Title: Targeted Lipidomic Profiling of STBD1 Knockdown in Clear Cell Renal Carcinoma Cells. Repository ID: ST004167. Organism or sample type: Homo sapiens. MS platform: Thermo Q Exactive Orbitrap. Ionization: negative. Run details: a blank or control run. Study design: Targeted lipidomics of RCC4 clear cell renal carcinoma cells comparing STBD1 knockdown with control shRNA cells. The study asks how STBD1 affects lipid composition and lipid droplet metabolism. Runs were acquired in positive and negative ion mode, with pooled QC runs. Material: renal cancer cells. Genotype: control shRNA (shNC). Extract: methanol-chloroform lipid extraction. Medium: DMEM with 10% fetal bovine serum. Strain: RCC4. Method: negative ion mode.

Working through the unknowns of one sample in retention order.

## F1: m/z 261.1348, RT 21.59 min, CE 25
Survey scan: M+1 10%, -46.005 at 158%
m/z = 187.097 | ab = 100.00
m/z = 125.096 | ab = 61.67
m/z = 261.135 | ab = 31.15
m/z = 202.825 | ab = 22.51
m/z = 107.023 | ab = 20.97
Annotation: Ion formula probably C12H21O6-. A better scan would help confirm this.

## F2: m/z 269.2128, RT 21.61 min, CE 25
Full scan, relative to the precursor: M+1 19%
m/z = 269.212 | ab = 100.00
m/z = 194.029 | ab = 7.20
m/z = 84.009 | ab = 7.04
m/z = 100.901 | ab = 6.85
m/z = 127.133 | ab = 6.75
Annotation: The ion is C16H29O3-. A better scan would help confirm this.

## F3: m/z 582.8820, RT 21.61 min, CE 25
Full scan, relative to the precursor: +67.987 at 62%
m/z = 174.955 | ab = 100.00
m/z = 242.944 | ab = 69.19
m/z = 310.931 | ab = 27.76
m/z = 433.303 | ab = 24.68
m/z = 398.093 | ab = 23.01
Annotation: Reads as inorganic or metal-containing ion.

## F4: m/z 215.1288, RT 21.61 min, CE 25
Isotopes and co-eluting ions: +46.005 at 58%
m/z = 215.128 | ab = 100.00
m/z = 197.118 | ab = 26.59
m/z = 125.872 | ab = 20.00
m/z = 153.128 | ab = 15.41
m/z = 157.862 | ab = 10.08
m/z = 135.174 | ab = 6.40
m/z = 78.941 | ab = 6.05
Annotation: C11H19O4-; most likely C11H20O4 as [M-H]-. No structure assigned.

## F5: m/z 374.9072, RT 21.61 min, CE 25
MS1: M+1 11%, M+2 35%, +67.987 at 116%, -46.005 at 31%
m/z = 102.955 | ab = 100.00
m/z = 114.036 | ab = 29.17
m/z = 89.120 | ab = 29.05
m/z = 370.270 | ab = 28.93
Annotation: Ion formula probably C12H5Cl2N2O4S2-. A better scan would help confirm this.

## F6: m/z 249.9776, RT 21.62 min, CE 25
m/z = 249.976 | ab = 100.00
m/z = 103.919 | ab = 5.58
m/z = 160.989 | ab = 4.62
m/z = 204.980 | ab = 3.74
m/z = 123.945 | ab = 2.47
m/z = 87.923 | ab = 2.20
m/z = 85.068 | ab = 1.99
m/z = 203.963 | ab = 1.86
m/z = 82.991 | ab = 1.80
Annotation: Reads as inorganic or metal-containing ion.

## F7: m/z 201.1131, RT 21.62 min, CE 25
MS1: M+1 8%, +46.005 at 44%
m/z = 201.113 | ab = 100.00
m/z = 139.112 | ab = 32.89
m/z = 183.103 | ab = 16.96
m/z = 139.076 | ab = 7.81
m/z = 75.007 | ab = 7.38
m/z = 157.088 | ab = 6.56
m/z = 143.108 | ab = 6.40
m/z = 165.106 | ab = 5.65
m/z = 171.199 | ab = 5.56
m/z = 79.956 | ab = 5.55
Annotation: [M-H]- of C10H18O4; best candidate, uncertain: Sebacic acid, O=C(O)CCCCCCCCC(=O)O.
Fragment ions: m/z 139.076 C8H11O2- (loss of C2H6O2) | m/z 139.112 C9H15O- (loss of CH2O3) | m/z 143.108 C8H15O2- (loss of C2H2O2) | m/z 157.088 C8H13O3- (loss of C2H4O) | m/z 183.103 C10H15O3- (loss of H2O) | m/z 201.113 precursor
Possible structures for C10H18O4 [M-H]- (probability): Sebacic acid, O=C(O)CCCCCCCCC(=O)O: 0.53 | other: 0.47

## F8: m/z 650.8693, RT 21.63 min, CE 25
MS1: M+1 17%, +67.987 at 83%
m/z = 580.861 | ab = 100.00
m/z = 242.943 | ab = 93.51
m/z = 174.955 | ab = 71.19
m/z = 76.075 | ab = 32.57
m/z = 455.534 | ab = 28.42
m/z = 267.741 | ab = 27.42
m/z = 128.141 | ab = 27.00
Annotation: Reads as inorganic or metal-containing ion.

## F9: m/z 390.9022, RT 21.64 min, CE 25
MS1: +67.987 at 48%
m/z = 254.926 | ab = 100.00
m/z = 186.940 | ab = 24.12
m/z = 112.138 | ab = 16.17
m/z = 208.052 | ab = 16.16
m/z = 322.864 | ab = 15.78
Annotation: Likely salt cluster ion: C2H7N2O13Na2K2-.

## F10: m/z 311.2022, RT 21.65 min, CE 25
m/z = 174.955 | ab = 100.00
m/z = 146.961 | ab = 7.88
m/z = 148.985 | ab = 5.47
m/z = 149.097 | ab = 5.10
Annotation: Ion formula probably C21H27O2-. Some main peaks are unassigned, so the spectrum may be mixed. The spectrum may be mixed.

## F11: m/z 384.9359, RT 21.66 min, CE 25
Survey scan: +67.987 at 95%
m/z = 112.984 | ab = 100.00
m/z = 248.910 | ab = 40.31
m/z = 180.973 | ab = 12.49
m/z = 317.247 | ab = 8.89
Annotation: Reads as inorganic or metal-containing ion.

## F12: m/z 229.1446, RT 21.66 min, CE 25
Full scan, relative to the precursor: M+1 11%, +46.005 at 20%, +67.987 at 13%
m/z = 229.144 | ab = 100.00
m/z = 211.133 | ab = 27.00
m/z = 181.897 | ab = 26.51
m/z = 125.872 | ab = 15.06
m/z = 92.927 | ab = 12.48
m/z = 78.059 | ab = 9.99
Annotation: The ion is C12H21O4-.

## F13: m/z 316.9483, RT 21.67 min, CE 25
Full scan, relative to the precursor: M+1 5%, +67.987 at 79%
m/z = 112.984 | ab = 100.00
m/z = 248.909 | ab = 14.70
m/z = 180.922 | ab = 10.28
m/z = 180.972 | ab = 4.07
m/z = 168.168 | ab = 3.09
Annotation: Reads as inorganic or metal-containing ion.

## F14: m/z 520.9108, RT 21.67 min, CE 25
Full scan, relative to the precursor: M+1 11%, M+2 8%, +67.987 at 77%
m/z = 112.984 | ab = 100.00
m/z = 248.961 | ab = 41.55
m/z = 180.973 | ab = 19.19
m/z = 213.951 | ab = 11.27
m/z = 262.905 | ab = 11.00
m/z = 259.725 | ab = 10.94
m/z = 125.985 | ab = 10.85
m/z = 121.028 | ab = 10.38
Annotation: Reads as inorganic or metal-containing ion.

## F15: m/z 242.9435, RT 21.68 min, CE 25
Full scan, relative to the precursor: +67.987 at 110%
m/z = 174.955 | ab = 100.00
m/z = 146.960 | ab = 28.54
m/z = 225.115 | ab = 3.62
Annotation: Reads as inorganic or metal-containing ion.

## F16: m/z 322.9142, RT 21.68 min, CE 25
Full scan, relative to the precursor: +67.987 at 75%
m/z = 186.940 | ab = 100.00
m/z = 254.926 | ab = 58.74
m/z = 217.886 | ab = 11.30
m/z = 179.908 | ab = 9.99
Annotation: Reads as inorganic or metal-containing ion.

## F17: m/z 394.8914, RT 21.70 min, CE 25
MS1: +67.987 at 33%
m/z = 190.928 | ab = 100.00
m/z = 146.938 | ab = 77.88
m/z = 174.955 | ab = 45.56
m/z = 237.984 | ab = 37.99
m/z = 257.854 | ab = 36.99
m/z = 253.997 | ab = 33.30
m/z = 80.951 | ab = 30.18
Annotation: Likely copper adduct ion: CuC6H3N3O12Na-.

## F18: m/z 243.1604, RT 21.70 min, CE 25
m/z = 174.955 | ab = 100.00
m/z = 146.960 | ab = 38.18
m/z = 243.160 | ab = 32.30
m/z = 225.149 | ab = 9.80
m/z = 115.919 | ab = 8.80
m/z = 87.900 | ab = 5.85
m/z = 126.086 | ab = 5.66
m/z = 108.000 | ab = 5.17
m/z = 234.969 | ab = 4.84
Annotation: Ion formula probably C13H23O4-. Some main peaks are unassigned, so the spectrum may be mixed. The spectrum may be mixed.

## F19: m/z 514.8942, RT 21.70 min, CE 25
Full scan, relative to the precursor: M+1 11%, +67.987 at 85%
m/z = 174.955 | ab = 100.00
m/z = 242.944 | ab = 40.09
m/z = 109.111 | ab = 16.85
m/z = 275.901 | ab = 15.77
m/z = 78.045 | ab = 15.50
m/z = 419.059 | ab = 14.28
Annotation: Reads as inorganic or metal-containing ion.

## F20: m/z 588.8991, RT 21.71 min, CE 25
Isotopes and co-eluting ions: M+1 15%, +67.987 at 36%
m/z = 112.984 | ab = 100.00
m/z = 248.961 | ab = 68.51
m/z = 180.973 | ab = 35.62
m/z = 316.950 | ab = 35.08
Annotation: Reads as inorganic or metal-containing ion.

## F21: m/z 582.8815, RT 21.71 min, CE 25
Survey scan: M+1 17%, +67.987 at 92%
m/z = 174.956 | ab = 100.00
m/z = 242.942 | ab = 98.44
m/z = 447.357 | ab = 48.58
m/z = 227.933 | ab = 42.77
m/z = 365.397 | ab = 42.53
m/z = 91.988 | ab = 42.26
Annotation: Reads as inorganic or metal-containing ion.

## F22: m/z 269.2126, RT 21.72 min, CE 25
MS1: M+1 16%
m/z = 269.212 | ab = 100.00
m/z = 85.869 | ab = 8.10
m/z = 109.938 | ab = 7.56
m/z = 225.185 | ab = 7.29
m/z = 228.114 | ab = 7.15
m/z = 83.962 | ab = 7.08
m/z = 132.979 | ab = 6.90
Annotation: The ion is C16H29O3-. A better scan would help confirm this.

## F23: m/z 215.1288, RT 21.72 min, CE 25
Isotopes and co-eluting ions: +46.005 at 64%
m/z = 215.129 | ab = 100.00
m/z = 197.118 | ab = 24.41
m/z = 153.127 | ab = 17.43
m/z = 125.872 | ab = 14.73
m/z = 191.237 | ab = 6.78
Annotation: C11H19O4-; most likely C11H20O4 as [M-H]-. No structure assigned.

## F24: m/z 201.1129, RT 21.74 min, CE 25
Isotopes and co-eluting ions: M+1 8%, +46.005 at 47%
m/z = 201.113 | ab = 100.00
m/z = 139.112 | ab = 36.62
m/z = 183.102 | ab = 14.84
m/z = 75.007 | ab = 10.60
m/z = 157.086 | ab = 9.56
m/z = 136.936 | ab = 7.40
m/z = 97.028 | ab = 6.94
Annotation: [M-H]- of C10H18O4; best candidate, uncertain: Sebacic acid, O=C(O)CCCCCCCCC(=O)O.

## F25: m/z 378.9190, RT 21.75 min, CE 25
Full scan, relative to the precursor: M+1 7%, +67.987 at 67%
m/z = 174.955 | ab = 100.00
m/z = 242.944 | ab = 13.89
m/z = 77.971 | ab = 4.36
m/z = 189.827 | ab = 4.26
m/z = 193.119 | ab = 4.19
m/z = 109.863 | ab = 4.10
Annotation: Reads as inorganic or metal-containing ion.
